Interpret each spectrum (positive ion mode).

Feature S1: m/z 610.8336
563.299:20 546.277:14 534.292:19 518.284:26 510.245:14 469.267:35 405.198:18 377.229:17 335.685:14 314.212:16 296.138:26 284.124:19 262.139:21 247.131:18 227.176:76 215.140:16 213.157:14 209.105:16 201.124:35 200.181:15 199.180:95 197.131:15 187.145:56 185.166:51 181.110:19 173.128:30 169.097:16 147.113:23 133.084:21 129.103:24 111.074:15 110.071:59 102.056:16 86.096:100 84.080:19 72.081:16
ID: Fragments with one fitting formula: 147.113 C6H15N2O2+, 129.103 C6H13N2O+, 110.071 C5H8N3+, 86.096 C5H12N+, 72.081 C4H10N+. Possible markers: 110.071 (histidine immonium), 86.096 (leucine or isoleucine immonium). Retention 3.4 min.

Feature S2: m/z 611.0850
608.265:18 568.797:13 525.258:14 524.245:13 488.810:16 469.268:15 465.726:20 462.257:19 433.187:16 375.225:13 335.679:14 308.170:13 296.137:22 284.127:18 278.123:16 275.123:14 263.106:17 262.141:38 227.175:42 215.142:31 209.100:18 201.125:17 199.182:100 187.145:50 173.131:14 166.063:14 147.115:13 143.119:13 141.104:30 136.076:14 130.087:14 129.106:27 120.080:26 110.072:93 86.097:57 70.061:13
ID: Fragments with one fitting formula: 143.119 C7H15N2O+, 130.087 C6H12NO2+, 86.097 C5H12N+. Possible markers: 86.097 (leucine or isoleucine immonium). Retention 3.4 min.

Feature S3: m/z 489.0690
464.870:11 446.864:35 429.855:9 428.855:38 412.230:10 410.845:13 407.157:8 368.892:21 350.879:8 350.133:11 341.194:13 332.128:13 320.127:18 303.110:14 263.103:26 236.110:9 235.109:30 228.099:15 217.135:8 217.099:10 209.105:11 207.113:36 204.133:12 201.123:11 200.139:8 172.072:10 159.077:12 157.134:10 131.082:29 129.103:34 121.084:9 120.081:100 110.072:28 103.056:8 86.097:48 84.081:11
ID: Fragments with one fitting formula: 172.072 C6H10N3O3+, 159.077 C6H11N2O3+, 157.134 C8H17N2O+, 131.082 C5H11N2O2+, 129.103 C6H13N2O+, 120.081 C8H10N+, 86.097 C5H12N+, 84.081 C5H10N+. Possible markers: 120.081 (phenylalanine immonium), 86.097 (leucine or isoleucine immonium). Retention 3.4 min.

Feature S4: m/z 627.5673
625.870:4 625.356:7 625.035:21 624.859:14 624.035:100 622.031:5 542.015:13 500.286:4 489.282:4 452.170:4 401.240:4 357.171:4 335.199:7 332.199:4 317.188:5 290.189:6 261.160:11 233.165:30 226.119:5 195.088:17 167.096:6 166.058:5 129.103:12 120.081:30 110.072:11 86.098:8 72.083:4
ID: Fragments with one fitting formula: 129.103 C6H13N2O+, 120.081 C8H10N+. Possible markers: 120.081 (phenylalanine immonium). Retention 3.5 min.

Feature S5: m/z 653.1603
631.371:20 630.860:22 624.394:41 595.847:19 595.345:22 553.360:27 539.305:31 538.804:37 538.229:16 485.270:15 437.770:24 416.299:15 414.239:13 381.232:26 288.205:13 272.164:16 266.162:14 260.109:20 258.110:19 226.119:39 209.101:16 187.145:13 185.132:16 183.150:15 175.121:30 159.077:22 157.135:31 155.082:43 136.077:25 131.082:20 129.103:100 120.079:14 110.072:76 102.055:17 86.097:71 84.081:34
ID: Fragments with one fitting formula: 159.077 C6H11N2O3+, 155.082 C7H11N2O2+, 136.077 C8H10NO+, 131.082 C5H11N2O2+, 129.103 C6H13N2O+, 102.055 C4H8NO2+, 86.097 C5H12N+, 84.081 C5H10N+. Possible markers: 136.077 (tyrosine immonium), 86.097 (leucine or isoleucine immonium), 84.081 (lysine or pipecolate immonium). Retention 3.9 min.

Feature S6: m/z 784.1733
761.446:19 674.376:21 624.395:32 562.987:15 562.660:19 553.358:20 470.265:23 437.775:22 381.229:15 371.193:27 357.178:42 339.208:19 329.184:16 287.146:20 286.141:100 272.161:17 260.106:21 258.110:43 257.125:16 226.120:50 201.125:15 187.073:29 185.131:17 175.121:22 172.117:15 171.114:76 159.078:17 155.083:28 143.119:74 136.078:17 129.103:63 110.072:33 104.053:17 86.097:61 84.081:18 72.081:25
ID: Fragments with one fitting formula: 159.078 C6H11N2O3+, 129.103 C6H13N2O+, 110.072 C5H8N3+, 86.097 C5H12N+, 84.081 C5H10N+, 72.081 C4H10N+. Possible markers: 110.072 (histidine immonium), 86.097 (leucine or isoleucine immonium), 84.081 (lysine or pipecolate immonium). Retention 3.9 min.

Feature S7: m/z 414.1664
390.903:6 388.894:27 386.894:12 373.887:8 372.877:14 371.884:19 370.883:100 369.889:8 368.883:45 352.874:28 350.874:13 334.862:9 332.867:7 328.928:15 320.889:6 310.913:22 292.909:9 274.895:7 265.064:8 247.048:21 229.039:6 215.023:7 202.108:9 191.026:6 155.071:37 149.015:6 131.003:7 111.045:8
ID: Fragments with one fitting formula: 155.071 C8H11O3+, 111.045 C6H7O2+. Retention 4.2 min.

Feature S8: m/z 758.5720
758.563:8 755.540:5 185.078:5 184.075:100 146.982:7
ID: Best ion formula, uncertain: C42H81NO8P+. This ion alone may not settle the call. Estimated probability 0.65. Retention 9.4 min.

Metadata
Species: Mus musculus
MS platform: impact
Preparation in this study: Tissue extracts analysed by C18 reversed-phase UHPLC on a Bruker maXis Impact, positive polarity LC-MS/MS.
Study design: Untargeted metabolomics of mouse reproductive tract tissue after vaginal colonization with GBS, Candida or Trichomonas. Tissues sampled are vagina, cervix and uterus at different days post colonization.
Method: C18 RP-UHPLC positive maXis Impact
Material: cervix
Treatment: Trichomonas colonization
Repository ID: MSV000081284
